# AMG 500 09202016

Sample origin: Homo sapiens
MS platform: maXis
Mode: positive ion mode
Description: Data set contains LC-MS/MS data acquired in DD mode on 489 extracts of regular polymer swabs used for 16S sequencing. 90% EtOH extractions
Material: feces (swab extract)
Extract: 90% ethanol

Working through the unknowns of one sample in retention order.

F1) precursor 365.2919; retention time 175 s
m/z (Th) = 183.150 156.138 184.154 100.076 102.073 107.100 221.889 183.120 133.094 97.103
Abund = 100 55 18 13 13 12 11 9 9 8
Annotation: Ion formula C20H37N4O2+; adduct and structure open. This scan alone may not settle the call.
Peak formulas, by exact mass: 183.150 C10H19N2O+ | 156.138 C9H18NO+ | 100.076 C5H10NO+

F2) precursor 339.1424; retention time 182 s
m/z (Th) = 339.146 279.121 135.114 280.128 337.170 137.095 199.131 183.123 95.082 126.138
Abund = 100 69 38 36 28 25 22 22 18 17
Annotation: Mass differences fit C2H4O2 to 279.121. No formula scored well. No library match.

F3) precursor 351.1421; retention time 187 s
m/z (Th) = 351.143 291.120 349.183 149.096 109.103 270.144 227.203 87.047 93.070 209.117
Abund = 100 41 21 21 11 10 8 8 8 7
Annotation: Ion formula probably C16H24NaO7+.

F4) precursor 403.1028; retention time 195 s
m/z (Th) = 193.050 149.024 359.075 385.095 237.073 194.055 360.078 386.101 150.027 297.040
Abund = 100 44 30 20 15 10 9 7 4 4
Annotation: [M+H]+ of C20H18O9; best candidate, uncertain: O=C(O)c1ccc(C(=O)OCCOC(=O)c2ccc(C(=O)OCCO)cc2)cc1. Class: Benzene and substituted derivatives.
Ranked candidates for C20H18O9 [M+H]+: O=C(O)c1ccc(C(=O)OCCOC(=O)c2ccc(C(=O)OCCO)cc2)cc1: 0.53 | O=C(O)c1ccc(C(=O)OCCOCCOC(=O)c2ccc(C(=O)O)cc2)cc1: 0.03 | something else: 0.44
Peak formulas, by exact mass: 359.075 C18H15O8+ | 297.040 C16H9O6+ | 193.050 C10H9O4+ | 149.024 C8H5O3+

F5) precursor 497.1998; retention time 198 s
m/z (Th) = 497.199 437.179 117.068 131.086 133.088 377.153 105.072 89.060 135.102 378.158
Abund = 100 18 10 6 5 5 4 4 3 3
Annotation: Ion formula probably C22H34NaO11+.
Peak formulas, by exact mass: 497.199 C22H34NaO11+ (precursor) | 437.179 C20H30NaO9+ | 135.102 C6H15O3+ | 131.086 C10H11+ | 89.060 C4H9O2+

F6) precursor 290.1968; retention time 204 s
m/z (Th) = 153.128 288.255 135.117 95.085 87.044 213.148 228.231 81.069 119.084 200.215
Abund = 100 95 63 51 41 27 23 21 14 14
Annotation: Ion formula probably C14H28NO5+.
Peak formulas, by exact mass: 213.148 C12H21O3+ | 153.128 C10H17O+ | 135.117 C10H15+ | 95.085 C7H11+ | 87.044 C4H7O2+ | 81.069 C6H9+

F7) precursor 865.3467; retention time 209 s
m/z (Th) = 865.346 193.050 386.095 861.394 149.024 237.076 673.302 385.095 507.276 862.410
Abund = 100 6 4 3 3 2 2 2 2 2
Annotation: No formula scored well. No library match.

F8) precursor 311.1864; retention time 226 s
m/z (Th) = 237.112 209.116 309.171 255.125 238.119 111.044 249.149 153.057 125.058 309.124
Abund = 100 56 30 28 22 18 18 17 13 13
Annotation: Ion formula probably C17H27O5+. This scan alone may not settle the call.
Peak formulas, by exact mass: 249.149 C15H21O3+ | 238.119 C13H18O4+• | 237.112 C13H17O4+ | 209.116 C12H17O3+ | 111.044 C6H7O2+

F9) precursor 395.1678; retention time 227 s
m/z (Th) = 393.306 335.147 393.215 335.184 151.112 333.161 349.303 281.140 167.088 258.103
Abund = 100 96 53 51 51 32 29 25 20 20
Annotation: Mass differences fit C2H4O2 to 335.147. No formula scored well. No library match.

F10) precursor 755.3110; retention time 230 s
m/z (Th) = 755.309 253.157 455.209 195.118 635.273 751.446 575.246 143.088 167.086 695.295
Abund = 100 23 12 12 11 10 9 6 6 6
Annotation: Mass differences fit C6H12O6 to 575.246. No formula scored well. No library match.

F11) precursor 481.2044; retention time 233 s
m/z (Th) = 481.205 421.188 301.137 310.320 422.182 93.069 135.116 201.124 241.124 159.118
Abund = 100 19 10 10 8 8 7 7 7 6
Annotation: Low-mass fragments fit 159.118 C12H15+, 135.116 C10H15+. No formula scored well. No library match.

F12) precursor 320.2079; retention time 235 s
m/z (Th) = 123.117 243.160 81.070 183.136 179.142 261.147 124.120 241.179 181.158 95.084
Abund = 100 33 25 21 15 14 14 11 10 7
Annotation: Likely formula C15H26O6 ([M+NH4]+, ion C15H30NO6+). This scan alone may not settle the call.
Peak formulas, by exact mass: 243.160 C13H23O4+ | 241.179 C14H25O3+ | 123.117 C9H15+ | 81.070 C6H9+

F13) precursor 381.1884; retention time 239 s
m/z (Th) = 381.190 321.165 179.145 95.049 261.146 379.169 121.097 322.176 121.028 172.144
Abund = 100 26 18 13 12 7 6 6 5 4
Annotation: Ion formula probably C18H30NaO7+.

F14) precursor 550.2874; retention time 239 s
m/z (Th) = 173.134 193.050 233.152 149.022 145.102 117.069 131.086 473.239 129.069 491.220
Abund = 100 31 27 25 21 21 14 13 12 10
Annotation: Low-mass fragments fit 173.134 C13H17+, 145.102 C11H13+, 131.086 C10H11+, 129.069 C10H9+. No formula scored well. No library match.

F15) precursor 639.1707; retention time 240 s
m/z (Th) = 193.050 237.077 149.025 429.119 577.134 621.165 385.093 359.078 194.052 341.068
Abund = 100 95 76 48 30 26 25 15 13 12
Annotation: Tentatively O=C(OCCO)c1ccc(C(=O)OCCOC(=O)c2ccc(C(=O)OCCOC(=O)c3ccc(C(=O)OCCO)cc3)cc2)cc1 or a related isomer (C32H30O14, [M+H]+).
Ranked candidates for C32H30O14 [M+H]+: O=C(OCCO)c1ccc(C(=O)OCCOC(=O)c2ccc(C(=O)OCCOC(=O)c3ccc(C(=O)OCCO)cc3)cc2)cc1: 0.39 | O=C(OCCO)c1cccc(C(=O)OCCOC(=O)c2ccc(C(=O)OCCOC(=O)c3cccc(C(=O)OCCO)c3)cc2)c1: 0.04 | something else: 0.57
Peak formulas, by exact mass: 621.165 C32H29O13+ | 577.134 C30H25O12+ | 429.119 C22H21O9+ | 385.093 C20H17O8+ | 359.078 C18H15O8+ | 237.077 C12H13O5+ | 193.050 C10H9O4+ | 149.025 C8H5O3+

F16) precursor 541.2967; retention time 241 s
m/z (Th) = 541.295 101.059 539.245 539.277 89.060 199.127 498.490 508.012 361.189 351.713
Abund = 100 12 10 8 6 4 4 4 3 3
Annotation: Low-mass fragments fit 89.060 C4H9O2+. Commonly read as 89.060 (polyethylene glycol unit), though other structures fit. No formula scored well. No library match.

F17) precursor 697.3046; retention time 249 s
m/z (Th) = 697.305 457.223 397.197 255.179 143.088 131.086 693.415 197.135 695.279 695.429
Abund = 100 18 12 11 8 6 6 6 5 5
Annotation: Low-mass fragments fit 131.086 C10H11+. No formula scored well. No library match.

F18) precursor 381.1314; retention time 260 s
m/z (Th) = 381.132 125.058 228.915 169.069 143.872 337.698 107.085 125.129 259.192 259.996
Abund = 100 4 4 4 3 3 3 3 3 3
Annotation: Ion formula probably C20H22NaO6+.

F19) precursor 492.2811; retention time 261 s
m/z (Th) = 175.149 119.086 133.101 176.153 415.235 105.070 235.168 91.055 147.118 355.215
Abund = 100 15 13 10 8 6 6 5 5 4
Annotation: Likely formula C23H38O10 ([M+NH4]+, ion C23H42NO10+). Class: Carboxylic acids and derivatives.
Ranked candidates for C23H38O10 [M+NH4]+: (4,6,7,9-tetraacetyloxy-5-propyldecan-2-yl) acetate, CCCC(C(CC(C)OC(C)=O)OC(C)=O)C(OC(C)=O)C(CC(C)OC(C)=O)OC(C)=O: 0.09 | CCCC(CC(CC(CC(CC(C)OC(C)=O)OC(C)=O)OC(C)=O)OC(C)=O)OC(C)=O (in silico): 0.05 | something else: 0.86
Peak formulas, by exact mass: 415.235 C21H35O8+ | 175.149 C13H19+ | 133.101 C10H13+ | 119.086 C9H11+ | 105.070 C8H9+ | 91.055 C7H7+

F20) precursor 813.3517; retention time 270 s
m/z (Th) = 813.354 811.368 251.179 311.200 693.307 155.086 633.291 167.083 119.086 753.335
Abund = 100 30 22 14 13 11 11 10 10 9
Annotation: Mass differences fit C2H4O2 to 753.335, C6H12O6 to 633.291. Low-mass fragments fit 155.086 C12H11+, 119.086 C9H11+. No formula scored well. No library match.

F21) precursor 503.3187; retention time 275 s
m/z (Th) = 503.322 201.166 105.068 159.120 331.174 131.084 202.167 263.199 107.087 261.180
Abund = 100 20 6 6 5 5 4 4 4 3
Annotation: No formula scored well. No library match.

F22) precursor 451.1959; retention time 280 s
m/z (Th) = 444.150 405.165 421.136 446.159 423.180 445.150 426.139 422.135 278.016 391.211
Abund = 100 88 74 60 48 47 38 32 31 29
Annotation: No formula scored well. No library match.

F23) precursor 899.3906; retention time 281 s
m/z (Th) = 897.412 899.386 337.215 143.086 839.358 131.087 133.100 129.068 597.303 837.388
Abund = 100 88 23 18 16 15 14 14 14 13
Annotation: Low-mass fragments fit 143.086 C11H11+. No formula scored well. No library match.

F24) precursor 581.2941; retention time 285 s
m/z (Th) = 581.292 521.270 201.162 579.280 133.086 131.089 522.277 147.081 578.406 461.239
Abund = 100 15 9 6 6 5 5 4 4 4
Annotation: No formula scored well. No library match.

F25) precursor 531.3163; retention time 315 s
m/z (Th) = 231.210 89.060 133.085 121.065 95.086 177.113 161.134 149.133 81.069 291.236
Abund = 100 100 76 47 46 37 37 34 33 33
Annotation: Likely formula C27H46O10 ([M+H]+, ion C27H47O10+). This scan alone may not settle the call.
Peak formulas, by exact mass: 231.210 C17H27+ | 177.113 C8H17O4+ | 149.133 C11H17+ | 133.085 C6H13O3+ | 121.065 C8H9O+ | 95.086 C7H11+ | 89.060 C4H9O2+ | 81.069 C6H9+

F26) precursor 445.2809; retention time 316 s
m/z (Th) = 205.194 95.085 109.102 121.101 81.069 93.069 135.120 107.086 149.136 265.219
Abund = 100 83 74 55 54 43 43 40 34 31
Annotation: Ion formula probably C23H41O8+. This ion alone may not settle the call.
Peak formulas, by exact mass: 205.194 C15H25+ | 121.101 C9H13+ | 109.102 C8H13+ | 107.086 C8H11+ | 95.085 C7H11+ | 81.069 C6H9+

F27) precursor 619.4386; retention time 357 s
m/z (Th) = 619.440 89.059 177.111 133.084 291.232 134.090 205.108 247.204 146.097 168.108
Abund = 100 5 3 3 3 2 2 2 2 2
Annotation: Ion formula probably C31H64NaO10+. This ion alone may not settle the call.

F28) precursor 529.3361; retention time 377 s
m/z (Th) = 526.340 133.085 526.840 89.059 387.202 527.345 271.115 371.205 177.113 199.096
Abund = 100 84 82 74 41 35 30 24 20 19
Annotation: Low-mass fragments fit 89.059 C4H9O2+. Commonly read as 89.059 (polyethylene glycol unit), though other structures fit. No formula scored well. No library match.

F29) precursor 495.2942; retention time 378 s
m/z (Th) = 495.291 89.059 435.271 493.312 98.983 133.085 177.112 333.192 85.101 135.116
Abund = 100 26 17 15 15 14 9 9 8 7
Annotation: Low-mass fragments fit 135.116 C10H15+, 89.059 C4H9O2+, 85.101 C6H13+. Commonly read as 89.059 (polyethylene glycol unit), though other structures fit. No formula scored well. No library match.

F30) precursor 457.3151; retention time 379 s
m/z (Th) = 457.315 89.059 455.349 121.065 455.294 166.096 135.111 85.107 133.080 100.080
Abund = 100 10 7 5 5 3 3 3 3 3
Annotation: Low-mass fragments fit 89.059 C4H9O2+. Commonly read as 89.059 (polyethylene glycol unit), though other structures fit. No formula scored well. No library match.
